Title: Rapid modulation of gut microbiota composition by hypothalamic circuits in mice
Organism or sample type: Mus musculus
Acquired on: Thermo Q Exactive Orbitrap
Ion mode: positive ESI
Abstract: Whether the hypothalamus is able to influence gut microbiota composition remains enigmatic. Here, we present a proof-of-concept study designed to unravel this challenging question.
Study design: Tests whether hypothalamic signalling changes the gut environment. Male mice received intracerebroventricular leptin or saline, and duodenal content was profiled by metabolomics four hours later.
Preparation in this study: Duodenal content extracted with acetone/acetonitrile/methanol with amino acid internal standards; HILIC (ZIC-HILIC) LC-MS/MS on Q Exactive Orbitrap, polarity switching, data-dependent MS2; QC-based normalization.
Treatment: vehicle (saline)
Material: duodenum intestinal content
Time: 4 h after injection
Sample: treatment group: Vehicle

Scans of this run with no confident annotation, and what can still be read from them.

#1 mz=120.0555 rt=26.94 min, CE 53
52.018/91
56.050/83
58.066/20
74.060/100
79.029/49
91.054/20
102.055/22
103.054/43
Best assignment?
Composition C6H6N3+; not identified further. This scan alone may not settle the call. The spectrum may be mixed.

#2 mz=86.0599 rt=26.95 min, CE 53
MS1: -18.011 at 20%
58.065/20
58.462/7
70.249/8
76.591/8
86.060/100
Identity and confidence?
Neutral losses: CO to 58.065. Composition C4H8NO+; not identified further. This scan alone may not settle the call.

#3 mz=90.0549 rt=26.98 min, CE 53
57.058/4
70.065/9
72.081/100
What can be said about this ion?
Composition C3H8NO2+; not identified further. Much of the strong signal is not assigned to this ion. The spectrum may be mixed.

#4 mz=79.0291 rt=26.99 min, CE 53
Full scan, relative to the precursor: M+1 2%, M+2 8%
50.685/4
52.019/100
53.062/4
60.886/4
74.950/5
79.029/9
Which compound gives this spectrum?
Neutral losses: HCN to 52.019. Likely formula C4H2N2 ([M+H]+, ion C4H3N2+).

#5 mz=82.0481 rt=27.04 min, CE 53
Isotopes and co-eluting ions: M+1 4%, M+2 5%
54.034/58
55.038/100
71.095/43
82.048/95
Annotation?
Neutral losses: HCN to 55.038. Composition C4H5N2+; not identified further. The selected precursor is its M+1 isotope peak.

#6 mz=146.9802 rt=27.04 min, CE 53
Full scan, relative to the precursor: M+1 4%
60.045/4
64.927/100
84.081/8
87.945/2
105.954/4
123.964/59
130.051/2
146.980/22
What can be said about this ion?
Likely inorganic or metal-containing ion.

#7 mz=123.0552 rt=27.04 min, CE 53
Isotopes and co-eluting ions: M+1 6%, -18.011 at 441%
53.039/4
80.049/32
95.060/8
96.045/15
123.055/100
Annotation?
Neutral losses: HCN to 96.045, CO to 95.060, HNCO to 80.049. Fragment formulas: 96.045 C5H6NO+, 95.060 C5H7N2+, 80.049 C5H6N+. [M+H]+ of C6H6N2O, probably Nicotinamide, NC(=O)c1cccnc1.
Structure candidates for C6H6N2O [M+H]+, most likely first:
Nicotinamide, NC(=O)c1cccnc1 89%
Isonicotinamide, NC(=O)c1ccncc1 4%
not listed 7%

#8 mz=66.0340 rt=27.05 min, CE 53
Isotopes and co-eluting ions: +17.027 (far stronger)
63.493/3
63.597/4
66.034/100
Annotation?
Best ion formula, uncertain: C4H4N+. This ion alone may not settle the call.

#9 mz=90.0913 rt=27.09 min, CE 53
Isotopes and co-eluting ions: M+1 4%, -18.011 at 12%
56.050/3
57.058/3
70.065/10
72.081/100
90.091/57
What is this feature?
Neutral losses: H2O to 72.081. [M+H]+ of C4H11NO, probably Dimethylethanolamine, CN(C)CCO.
Structure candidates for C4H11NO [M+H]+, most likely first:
Dimethylethanolamine, CN(C)CCO 77%
not listed 23%

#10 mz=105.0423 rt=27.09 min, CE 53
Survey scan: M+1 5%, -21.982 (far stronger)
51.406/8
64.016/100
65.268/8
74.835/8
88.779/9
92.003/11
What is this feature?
Composition C4H6N2Na+; not identified further. This ion alone may not settle the call.

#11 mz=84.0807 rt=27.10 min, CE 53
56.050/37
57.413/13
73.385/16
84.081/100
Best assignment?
Neutral losses: C2H4 to 56.050. Composition C5H10N+; not identified further. This scan alone may not settle the call. The spectrum may be mixed.
Structure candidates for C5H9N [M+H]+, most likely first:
Pentanenitrile, CCCCC#N 9%
2-Methylbutyronitrile, CCC(C)C#N 4%
not listed 87%

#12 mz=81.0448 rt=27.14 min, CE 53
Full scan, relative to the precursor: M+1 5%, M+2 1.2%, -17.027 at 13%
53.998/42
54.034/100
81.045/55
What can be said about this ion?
Neutral losses: HCN to 54.034. Best ion formula, uncertain: C4H5N2+.
Structure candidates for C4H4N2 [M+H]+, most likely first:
Pyrimidine, c1cncnc1 17%
Pyrazine, c1cnccn1 8%
Pyridazine, c1ccnnc1 4%
not listed 71%

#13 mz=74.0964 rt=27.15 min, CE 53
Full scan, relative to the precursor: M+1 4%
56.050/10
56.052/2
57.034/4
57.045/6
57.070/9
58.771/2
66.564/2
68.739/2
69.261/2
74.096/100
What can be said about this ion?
Neutral losses: NH3 to 57.070. Composition C4H12N+; not identified further.

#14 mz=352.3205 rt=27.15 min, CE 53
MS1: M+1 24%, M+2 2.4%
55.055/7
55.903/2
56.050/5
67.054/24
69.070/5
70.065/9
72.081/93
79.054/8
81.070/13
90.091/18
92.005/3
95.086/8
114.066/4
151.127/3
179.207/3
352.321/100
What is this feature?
Peaks explained: 90.091 C4H12NO+, 81.070 C6H9+, 72.081 C4H10N+, 67.054 C5H7+. [M+H]+ of C22H41NO2; a weak lead is 2-(dimethylamino)ethyl (9Z,12Z)-octadeca-9,12-dienoate, CCCCCC=CCC=CCCCCCCCC(=O)OCCN(C)C or something close to it. Likely class: Fatty Acyls.
Structure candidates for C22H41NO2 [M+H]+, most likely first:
2-(dimethylamino)ethyl (9Z,12Z)-octadeca-9,12-dienoate, CCCCCC=CCC=CCCCCCCCC(=O)OCCN(C)C 56%
N-(1-hydroxybutan-2-yl)octadeca-9,12-dienamide, CCCCCC=CCC=CCCCCCCCC(=O)NC(CC)CO 5%
not listed 39%

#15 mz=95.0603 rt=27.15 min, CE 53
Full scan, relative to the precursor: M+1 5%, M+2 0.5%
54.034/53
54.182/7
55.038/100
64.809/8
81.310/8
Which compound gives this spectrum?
Composition C5H7N2+; not identified further. Much of the strong signal is not assigned to this ion.

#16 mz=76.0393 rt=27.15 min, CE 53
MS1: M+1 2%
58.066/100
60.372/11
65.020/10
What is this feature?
Composition C2H6NO2+; not identified further. This scan alone may not settle the call. Much of the strong signal is not assigned to this ion.
